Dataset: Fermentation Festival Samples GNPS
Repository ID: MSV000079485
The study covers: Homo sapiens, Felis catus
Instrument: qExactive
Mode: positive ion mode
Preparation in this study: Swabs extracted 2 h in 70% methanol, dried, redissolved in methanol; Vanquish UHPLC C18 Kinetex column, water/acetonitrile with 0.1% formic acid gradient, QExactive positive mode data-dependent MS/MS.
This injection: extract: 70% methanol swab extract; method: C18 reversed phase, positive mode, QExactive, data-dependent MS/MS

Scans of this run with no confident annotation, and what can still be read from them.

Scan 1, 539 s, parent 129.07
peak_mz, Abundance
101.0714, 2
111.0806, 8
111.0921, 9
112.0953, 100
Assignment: Formula: undetermined. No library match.

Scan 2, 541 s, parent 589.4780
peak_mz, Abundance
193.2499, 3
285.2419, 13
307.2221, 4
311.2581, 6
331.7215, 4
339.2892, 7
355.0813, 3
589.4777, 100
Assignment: Formula: undetermined. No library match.

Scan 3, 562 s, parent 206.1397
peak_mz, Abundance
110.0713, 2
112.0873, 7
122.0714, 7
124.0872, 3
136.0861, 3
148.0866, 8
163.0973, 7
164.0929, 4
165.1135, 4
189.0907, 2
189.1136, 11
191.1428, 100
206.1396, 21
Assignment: Small ions: 148.0866 C8H10N3+. Formula: undetermined. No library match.

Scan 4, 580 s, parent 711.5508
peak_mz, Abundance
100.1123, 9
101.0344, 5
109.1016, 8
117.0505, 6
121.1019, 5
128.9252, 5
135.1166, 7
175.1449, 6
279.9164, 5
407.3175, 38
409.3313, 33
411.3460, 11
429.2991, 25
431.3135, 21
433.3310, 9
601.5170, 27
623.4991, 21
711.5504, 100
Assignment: Small ions: 135.1166 C10H15+, 109.1016 C8H13+, 101.0344 C3H5N2O2+, 100.1123 C6H14N+. Formula: undetermined. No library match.

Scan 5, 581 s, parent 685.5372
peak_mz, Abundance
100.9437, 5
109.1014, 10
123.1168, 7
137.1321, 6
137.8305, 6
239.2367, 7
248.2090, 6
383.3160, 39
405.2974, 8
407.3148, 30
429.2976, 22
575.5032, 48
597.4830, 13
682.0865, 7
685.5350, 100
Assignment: Small ions: 137.1321 C10H17+, 123.1168 C9H15+, 109.1014 C8H13+. Formula: undetermined. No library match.

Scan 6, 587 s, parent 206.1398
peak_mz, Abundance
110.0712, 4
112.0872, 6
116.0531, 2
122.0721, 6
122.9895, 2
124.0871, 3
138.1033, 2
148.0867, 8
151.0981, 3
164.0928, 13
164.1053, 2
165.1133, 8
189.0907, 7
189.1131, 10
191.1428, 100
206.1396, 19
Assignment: Small ions: 165.1133 C8H13N4+, 148.0867 C8H10N3+. Formula: undetermined. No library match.

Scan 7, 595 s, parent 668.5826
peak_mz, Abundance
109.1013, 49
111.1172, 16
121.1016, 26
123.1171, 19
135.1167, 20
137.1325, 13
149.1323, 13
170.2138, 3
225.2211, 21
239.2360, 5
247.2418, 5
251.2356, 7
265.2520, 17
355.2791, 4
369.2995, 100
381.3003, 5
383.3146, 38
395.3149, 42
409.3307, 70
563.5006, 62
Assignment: Small ions: 149.1323 C11H17+, 137.1325 C10H17+, 135.1167 C10H15+, 123.1171 C9H15+, 111.1172 C8H15+, 109.1013 C8H13+. Formula: undetermined. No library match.

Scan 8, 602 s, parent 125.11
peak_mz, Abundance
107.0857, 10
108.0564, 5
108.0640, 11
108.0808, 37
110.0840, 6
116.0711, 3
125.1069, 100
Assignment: Formula: undetermined. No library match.

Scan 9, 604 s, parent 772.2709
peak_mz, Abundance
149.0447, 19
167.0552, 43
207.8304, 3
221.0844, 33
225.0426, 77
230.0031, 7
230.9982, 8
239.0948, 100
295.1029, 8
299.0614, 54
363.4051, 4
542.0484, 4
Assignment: Likely siloxane background ion.

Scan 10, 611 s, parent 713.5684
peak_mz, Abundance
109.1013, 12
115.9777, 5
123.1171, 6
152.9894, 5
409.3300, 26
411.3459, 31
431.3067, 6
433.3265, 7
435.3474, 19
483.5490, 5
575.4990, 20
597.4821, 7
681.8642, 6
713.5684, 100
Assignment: Small ions: 123.1171 C9H15+, 109.1013 C8H13+. Formula: undetermined. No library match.

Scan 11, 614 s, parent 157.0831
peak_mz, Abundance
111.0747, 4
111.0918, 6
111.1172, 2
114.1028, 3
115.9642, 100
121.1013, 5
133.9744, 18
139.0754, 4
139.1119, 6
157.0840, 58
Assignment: Small ions: 111.0918 C6H11N2+. Formula: undetermined. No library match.

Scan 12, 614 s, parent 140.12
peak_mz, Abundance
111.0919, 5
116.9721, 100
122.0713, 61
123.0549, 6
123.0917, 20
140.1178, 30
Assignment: Small ions: 123.0917 C7H11N2+. Formula: undetermined. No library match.

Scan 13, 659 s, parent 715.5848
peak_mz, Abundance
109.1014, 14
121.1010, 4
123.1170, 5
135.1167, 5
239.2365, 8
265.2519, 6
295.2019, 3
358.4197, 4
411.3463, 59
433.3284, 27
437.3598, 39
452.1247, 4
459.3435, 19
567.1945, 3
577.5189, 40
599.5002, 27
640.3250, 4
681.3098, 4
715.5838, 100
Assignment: Small ions: 135.1167 C10H15+, 123.1170 C9H15+, 109.1014 C8H13+. Formula: undetermined. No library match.

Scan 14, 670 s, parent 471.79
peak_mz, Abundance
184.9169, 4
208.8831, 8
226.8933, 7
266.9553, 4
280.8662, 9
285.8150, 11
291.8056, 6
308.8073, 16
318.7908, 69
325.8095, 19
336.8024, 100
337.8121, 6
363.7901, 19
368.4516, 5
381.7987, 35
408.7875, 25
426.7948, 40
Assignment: Likely inorganic or metal-containing ion.

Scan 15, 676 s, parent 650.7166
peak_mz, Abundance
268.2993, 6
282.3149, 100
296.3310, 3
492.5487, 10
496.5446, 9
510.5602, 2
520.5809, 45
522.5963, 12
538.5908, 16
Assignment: Formula: undetermined. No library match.
